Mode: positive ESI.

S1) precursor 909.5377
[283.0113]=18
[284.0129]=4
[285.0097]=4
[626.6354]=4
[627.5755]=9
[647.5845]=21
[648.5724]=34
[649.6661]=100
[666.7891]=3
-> Tentative composition C47H81NaO13P+. The selected precursor is its M+2 isotope peak. It comes off at 44.3 min.

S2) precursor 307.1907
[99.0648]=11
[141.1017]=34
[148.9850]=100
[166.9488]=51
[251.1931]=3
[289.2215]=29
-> The ion is C18H27O4+. A better scan would help confirm this. Some main peaks are unassigned, so the spectrum may be mixed. It comes off at 46.1 min.

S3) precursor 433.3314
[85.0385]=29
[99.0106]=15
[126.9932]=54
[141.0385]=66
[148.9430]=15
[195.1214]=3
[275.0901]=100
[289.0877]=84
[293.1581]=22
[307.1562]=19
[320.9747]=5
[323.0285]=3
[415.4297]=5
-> Tentative composition C27H45O4+. A better scan would help confirm this. Some main peaks are unassigned, so the spectrum may be mixed. It comes off at 44.5 min.

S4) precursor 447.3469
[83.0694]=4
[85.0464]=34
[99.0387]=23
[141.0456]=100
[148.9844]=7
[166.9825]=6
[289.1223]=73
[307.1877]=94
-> Tentative composition C28H47O4+. This ion alone may not settle the call. Some main peaks are unassigned, so the spectrum may be mixed. It comes off at 45.9 min.

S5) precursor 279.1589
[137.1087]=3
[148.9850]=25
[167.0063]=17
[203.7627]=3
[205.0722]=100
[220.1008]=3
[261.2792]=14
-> The ion is C16H23O4+. A better scan would help confirm this. Some main peaks are unassigned, so the spectrum may be mixed. It comes off at 45.0 min.

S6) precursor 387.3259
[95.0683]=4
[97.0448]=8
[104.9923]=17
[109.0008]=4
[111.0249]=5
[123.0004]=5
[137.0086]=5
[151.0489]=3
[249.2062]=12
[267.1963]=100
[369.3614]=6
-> The ion is C26H43O2+. A better scan would help confirm this. Some main peaks are unassigned, so the spectrum may be mixed. It comes off at 45.1 min.

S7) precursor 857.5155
[265.0265]=6
[282.9787]=100
[575.5753]=32
[597.5609]=61 "C41H73O2+"
[615.6866]=8
-> A weak lead: PI 34:2, C43H79O13P, [M+Na]+. A better scan would help confirm this. Confidence 0.68. It comes off at 44.3 min.

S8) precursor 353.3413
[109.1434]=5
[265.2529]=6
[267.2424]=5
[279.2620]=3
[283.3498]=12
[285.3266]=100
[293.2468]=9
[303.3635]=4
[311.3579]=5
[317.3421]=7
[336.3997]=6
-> Tentative composition C23H45O2+. A better scan would help confirm this. Some main peaks are unassigned, so the spectrum may be mixed. It comes off at 44.8 min.

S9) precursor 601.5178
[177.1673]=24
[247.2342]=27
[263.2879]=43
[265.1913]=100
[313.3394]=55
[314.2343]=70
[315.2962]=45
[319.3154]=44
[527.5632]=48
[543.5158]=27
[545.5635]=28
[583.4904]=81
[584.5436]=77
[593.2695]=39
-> Tentative composition C39H69O4+. A better scan would help confirm this. Some main peaks are unassigned, so the spectrum may be mixed. It comes off at 44.7 min.

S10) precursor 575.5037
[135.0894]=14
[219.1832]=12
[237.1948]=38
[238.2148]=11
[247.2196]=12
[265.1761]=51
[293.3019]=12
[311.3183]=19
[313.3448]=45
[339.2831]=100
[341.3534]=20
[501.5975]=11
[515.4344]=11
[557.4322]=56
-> Tentative composition C37H67O4+. A better scan would help confirm this. Some main peaks are unassigned, so the spectrum may be mixed. It comes off at 46.9 min.

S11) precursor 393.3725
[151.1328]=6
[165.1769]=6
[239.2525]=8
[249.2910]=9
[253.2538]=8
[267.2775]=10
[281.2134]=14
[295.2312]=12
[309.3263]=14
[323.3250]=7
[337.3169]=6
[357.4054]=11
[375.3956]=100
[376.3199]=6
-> Tentative composition C26H49O2+. A better scan would help confirm this. Some main peaks are unassigned, so the spectrum may be mixed. It comes off at 45.4 min.

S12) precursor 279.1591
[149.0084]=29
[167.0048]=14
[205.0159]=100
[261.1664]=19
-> Tentative composition C16H23O4+. A better scan would help confirm this. Some main peaks are unassigned, so the spectrum may be mixed. It comes off at 46.1 min.

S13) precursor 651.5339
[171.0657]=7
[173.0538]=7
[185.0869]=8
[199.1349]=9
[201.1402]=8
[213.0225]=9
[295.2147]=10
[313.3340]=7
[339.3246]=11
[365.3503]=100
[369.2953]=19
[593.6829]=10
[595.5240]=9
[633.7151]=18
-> Tentative composition C43H71O4+. A better scan would help confirm this. Some main peaks are unassigned, so the spectrum may be mixed. It comes off at 46.5 min.

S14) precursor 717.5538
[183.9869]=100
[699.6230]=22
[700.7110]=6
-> Ranked ion formulas (unconfirmed): C39H78N2O7P+ 0.22. It comes off at 45.6 min.

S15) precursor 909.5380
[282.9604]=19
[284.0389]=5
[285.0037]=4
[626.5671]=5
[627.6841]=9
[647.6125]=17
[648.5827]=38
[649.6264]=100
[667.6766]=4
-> Likely the lipid PI 38:5 (C47H81O13P, [M+Na]+). The selected precursor is its M+2 isotope peak. Confidence 0.76. It comes off at 46.2 min.

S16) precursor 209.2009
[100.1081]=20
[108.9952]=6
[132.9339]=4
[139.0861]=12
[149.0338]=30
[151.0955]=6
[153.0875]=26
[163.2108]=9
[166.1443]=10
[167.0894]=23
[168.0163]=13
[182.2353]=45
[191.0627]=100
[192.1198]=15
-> The ion is C13H25N2+. A better scan would help confirm this. Some main peaks are unassigned, so the spectrum may be mixed. It comes off at 46.5 min.

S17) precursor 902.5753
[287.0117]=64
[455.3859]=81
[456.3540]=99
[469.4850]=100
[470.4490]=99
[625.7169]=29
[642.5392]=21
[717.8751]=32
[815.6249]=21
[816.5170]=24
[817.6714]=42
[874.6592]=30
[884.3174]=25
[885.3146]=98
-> Tentative composition C47H85NO13P+. It comes off at 46.2 min.

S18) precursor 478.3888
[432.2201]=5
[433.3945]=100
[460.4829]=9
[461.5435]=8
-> Tentative composition C29H52NO4+. A better scan would help confirm this. It comes off at 46.3 min.

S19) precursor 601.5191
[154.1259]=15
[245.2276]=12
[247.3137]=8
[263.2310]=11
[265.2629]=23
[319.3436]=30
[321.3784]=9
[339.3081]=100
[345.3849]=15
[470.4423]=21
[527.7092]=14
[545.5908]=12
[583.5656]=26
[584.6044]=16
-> Tentative composition C39H69O4+. Some main peaks are unassigned, so the spectrum may be mixed. It comes off at 46.8 min.

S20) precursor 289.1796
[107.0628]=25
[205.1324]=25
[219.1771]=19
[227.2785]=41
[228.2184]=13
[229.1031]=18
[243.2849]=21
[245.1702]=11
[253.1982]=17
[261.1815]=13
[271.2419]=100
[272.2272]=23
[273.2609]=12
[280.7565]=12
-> Tentative composition C18H25O3+. This ion alone may not settle the call. Some main peaks are unassigned, so the spectrum may be mixed. It comes off at 46.4 min.

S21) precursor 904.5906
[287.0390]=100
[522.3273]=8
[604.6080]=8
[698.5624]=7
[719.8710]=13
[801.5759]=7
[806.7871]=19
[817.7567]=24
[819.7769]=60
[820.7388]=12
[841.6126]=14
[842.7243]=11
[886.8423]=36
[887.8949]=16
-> A weak lead: PI 38:4, C47H83O13P, [M+NH4]+. Some main peaks are unassigned, so the spectrum may be mixed. It comes off at 47.0 min.

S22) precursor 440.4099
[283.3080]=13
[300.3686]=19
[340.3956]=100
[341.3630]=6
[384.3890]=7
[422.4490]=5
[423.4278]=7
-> The ion is C27H54NO3+. A better scan would help confirm this. It comes off at 44.8 min.

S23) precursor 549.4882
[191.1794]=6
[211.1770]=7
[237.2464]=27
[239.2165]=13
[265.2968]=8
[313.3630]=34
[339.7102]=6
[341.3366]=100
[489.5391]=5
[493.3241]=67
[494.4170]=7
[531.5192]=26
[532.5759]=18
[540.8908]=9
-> The ion is C35H65O4+. A better scan would help confirm this. Some main peaks are unassigned, so the spectrum may be mixed. It comes off at 45.7 min.

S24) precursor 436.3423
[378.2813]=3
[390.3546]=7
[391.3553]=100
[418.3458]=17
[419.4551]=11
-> Tentative composition C26H46NO4+. A better scan would help confirm this. Some main peaks are unassigned, so the spectrum may be mixed. It comes off at 44.4 min.

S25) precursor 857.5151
[283.0180]=100 "C6H13NaO9P+"
[575.5936]=39
[597.5807]=85 "C38H77O4+"
[615.6566]=5
[770.7254]=3
-> Likely formula C43H79O13P ([M+Na]+, ion C43H79NaO13P+). Likely class: Glycerophospholipids. A better scan would help confirm this. Confidence 0.92. It comes off at 45.6 min.

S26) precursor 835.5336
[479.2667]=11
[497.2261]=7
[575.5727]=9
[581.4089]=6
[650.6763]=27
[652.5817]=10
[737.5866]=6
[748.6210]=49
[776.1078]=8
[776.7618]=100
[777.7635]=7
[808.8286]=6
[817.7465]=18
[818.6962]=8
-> Tentative composition C43H80O13P+. This ion alone may not settle the call. Some main peaks are unassigned, so the spectrum may be mixed. It comes off at 44.4 min.

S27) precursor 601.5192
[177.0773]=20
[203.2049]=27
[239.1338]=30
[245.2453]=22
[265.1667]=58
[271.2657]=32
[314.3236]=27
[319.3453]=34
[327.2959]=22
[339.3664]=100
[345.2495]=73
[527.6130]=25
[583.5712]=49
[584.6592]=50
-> The ion is C39H69O4+. A better scan would help confirm this. It comes off at 45.8 min.

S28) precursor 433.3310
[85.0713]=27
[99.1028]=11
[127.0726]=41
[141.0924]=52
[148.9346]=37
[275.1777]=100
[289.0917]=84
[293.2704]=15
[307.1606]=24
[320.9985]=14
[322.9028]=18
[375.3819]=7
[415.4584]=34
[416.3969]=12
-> Tentative composition C27H45O4+. A better scan would help confirm this. Some main peaks are unassigned, so the spectrum may be mixed. It comes off at 46.7 min.

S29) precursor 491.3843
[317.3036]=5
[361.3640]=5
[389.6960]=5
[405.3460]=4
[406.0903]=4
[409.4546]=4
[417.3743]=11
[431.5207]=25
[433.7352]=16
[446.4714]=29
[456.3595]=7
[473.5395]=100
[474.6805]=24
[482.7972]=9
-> Tentative composition C29H51N2O4+. A better scan would help confirm this. Some main peaks are unassigned, so the spectrum may be mixed. It comes off at 44.8 min.

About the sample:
Species: Homo sapiens
Acquired on: LTQ Orbitrap Velos
Sample metadata: method: lipidomics LC-MS/MS, positive mode, HSS T3, LTQ Orbitrap Velos; material: primary lung fibroblasts; treatment: mock infection (no virus); time: 36 h
Title: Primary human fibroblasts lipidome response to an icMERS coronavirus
